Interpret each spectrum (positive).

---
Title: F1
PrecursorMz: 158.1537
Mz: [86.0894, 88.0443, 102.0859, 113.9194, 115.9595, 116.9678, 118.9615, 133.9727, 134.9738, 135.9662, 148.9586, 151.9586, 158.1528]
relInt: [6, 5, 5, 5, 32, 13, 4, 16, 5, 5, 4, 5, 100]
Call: Likely inorganic or metal-containing ion. This scan alone may not settle the call. tR 417 s.

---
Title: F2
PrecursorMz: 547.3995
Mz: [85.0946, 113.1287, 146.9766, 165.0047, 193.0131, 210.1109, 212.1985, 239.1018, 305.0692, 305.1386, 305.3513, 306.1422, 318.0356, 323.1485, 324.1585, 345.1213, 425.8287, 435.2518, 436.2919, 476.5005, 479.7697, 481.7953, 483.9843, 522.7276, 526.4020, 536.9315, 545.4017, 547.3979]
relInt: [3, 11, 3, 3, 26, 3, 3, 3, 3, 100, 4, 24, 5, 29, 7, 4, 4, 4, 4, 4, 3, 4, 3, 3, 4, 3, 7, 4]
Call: Assigned ions: 323.1485 C17H23O6+, 305.1386 C17H21O5+, 193.0131 C9H5O5+. Likely formula C33H54O6 ([M+H]+, ion C33H55O6+). tR 431 s.
Structure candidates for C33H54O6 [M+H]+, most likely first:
- Tris(2-ethylhexyl)trimellitate, CCCCC(CC)COC(=O)c1ccc(C(=O)OCC(CC)CCCC)c(C(=O)OCC(CC)CCCC)c1 (30%)
- trioctyl benzene-1,2,4-tricarboxylate, CCCCCCCCOC(=O)c1ccc(C(=O)OCCCCCCCC)c(C(=O)OCCCCCCCC)c1 (14%)
- tris(6-methylheptyl) benzene-1,2,4-tricarboxylate, CC(C)CCCCCOC(=O)c1ccc(C(=O)OCCCCCC(C)C)c(C(=O)OCCCCCC(C)C)c1 (9%)
- trioctan-2-yl benzene-1,2,4-tricarboxylate, CCCCCCC(C)OC(=O)c1ccc(C(=O)OC(C)CCCCCC)c(C(=O)OC(C)CCCCCC)c1 (4%)
- not listed (43%)

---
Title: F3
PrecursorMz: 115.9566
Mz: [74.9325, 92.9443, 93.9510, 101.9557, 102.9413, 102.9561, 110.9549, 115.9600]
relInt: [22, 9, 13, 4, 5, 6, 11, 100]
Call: Likely inorganic or metal-containing ion. tR 435 s.

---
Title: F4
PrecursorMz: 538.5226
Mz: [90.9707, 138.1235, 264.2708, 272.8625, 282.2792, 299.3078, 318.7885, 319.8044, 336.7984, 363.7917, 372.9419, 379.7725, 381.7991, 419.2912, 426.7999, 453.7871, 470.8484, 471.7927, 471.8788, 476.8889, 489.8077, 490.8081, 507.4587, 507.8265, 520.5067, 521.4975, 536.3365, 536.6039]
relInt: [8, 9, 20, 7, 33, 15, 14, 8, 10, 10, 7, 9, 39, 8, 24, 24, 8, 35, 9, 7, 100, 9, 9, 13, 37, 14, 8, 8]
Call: The ion is C34H68NO3+. This scan alone may not settle the call. Much of the strong signal is not assigned to this ion. tR 435 s.

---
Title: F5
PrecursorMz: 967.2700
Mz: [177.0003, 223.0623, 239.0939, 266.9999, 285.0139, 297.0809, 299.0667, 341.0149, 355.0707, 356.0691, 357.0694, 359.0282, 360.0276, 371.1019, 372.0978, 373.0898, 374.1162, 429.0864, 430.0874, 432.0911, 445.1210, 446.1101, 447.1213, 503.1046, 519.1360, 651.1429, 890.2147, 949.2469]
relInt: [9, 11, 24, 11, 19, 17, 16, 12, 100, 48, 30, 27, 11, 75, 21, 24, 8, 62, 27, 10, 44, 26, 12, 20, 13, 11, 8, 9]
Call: Likely siloxane background ion. tR 438 s.

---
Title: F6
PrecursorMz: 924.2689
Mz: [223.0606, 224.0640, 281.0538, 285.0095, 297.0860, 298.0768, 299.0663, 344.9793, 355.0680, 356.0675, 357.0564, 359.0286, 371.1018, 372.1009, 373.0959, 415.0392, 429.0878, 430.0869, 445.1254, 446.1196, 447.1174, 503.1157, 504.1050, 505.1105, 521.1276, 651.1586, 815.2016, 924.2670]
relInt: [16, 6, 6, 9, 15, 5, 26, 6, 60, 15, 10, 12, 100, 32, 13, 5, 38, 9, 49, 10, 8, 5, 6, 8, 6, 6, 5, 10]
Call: Likely siloxane background ion. This scan alone may not settle the call. tR 438 s.

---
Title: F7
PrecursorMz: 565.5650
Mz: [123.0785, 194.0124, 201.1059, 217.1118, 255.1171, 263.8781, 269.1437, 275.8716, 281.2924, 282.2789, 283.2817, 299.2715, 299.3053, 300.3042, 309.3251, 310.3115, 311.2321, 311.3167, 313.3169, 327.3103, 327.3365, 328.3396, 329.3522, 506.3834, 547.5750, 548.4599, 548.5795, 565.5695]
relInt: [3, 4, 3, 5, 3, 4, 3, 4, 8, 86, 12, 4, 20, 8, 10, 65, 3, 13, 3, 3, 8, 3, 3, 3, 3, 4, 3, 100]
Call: Fragments: 327.3365 C20H43N2O+, 310.3115 C20H40NO+, 309.3251 C20H41N2+, 299.3053 C18H39N2O+, 282.2789 C18H36NO+, 281.2924 C18H37N2+. Likely N-[2-(hexadecanoylamino)ethyl]octadecanamide, CCCCCCCCCCCCCCCCCC(=O)NCCNC(=O)CCCCCCCCCCCCCCC or a close isomer (C36H72N2O2, [M+H]+). tR 440 s.
Structure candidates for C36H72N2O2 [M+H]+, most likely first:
- N-[2-(hexadecanoylamino)ethyl]octadecanamide, CCCCCCCCCCCCCCCCCC(=O)NCCNC(=O)CCCCCCCCCCCCCCC (71%)
- not listed (29%)

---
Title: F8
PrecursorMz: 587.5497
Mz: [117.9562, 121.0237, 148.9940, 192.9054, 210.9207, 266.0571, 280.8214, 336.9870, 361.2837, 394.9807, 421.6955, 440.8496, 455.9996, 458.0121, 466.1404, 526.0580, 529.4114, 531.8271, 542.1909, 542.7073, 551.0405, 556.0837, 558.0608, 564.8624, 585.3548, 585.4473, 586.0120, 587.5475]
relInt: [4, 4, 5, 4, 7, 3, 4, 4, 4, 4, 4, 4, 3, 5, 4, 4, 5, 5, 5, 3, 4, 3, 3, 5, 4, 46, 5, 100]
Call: The ion is C36H72N2NaO2+. This ion alone may not settle the call. tR 445 s.

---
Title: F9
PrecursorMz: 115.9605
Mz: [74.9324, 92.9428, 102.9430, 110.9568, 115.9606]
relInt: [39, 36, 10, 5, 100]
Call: Likely inorganic or metal-containing ion. tR 448 s.

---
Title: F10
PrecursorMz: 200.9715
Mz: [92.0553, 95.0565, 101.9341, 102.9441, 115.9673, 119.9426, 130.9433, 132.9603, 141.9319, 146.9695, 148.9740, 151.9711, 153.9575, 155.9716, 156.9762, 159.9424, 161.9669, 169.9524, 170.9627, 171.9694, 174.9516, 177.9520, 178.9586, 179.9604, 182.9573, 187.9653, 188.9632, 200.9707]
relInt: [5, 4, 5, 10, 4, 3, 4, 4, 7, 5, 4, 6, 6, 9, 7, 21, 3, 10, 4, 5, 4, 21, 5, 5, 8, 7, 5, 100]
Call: Likely inorganic or metal-containing ion. This scan alone may not settle the call. tR 449 s.

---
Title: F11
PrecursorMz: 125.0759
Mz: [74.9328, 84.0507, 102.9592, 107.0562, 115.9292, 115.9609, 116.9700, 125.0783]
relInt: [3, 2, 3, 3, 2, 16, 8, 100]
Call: Likely inorganic or metal-containing ion. tR 449 s.

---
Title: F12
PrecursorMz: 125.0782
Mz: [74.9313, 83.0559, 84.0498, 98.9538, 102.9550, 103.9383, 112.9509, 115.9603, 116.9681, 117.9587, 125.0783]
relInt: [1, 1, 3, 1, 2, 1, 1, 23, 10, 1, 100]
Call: Likely inorganic or metal-containing ion. tR 450 s.

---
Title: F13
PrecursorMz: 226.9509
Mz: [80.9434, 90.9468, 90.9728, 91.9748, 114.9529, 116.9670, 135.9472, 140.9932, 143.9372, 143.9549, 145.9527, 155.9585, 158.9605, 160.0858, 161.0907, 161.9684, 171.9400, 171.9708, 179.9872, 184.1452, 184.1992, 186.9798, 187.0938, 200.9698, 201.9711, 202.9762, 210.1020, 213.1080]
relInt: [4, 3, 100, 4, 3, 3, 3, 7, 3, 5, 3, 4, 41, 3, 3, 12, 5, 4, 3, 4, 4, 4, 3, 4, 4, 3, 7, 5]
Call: Likely inorganic or metal-containing ion. tR 450 s.

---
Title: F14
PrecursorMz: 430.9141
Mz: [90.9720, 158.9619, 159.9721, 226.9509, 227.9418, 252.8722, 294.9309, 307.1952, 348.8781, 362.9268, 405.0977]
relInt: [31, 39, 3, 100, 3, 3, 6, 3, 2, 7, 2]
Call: Likely inorganic or metal-containing ion. tR 451 s.

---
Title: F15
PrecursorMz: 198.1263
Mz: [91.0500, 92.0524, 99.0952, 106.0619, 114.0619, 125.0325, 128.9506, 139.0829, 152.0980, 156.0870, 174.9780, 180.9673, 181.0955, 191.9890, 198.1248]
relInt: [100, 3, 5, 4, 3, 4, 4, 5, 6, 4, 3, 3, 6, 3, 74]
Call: The ion is C14H16N+. Much of the strong signal is not assigned to this ion. tR 451 s.

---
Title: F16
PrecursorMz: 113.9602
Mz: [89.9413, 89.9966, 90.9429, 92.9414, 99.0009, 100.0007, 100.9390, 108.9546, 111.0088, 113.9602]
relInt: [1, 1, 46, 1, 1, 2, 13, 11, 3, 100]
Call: Likely inorganic or metal-containing ion. tR 452 s.

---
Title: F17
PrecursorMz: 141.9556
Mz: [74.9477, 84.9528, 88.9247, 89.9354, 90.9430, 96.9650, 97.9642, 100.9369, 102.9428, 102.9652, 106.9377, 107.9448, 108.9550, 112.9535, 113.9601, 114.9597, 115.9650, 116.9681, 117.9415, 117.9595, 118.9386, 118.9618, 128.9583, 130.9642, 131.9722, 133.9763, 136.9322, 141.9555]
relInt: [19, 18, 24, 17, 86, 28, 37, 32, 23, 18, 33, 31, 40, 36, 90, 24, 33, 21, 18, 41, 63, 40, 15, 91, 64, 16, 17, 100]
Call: Likely inorganic or metal-containing ion. tR 452 s.

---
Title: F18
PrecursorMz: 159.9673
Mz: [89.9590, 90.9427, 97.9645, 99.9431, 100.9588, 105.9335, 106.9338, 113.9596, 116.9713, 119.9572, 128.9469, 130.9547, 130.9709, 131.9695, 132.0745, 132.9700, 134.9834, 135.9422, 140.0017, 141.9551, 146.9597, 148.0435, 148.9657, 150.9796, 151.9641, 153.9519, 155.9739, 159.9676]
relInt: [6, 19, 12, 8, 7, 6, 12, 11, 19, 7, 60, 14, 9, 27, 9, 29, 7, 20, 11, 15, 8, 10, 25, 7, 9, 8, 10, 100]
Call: Likely inorganic or metal-containing ion. This scan alone may not settle the call. tR 455 s.

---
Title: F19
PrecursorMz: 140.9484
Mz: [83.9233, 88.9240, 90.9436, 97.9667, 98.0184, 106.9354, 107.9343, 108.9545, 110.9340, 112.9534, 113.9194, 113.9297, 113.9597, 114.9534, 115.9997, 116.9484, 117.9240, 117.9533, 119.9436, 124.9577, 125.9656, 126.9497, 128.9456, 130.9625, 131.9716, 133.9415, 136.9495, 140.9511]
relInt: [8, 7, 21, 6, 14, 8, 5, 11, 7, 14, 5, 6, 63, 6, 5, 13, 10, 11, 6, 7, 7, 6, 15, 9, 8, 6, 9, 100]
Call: Likely inorganic or metal-containing ion. This scan alone may not settle the call. tR 457 s.

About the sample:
Source: Homo sapiens
Instrument: maXis
Material: urine
Clinical group: healthy
Project: DrugMetabolism
